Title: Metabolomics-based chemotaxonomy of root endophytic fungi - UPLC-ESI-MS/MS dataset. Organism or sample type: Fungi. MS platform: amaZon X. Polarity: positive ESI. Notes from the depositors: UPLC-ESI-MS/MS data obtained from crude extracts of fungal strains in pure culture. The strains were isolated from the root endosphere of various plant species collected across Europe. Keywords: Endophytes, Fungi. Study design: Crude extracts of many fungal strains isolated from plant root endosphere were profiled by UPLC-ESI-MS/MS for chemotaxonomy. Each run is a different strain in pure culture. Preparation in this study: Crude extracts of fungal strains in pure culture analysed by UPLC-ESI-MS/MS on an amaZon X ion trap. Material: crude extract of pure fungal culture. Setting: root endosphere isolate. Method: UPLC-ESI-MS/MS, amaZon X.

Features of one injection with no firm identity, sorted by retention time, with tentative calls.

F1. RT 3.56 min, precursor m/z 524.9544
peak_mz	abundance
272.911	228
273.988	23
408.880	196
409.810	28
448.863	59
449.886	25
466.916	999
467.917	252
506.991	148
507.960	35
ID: Likely inorganic or metal-containing ion.

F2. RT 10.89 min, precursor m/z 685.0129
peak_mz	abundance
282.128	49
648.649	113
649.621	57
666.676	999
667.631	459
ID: Likely inorganic or metal-containing ion.

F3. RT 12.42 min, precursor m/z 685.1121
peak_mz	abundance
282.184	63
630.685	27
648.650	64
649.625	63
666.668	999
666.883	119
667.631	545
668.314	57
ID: Likely inorganic or metal-containing ion.
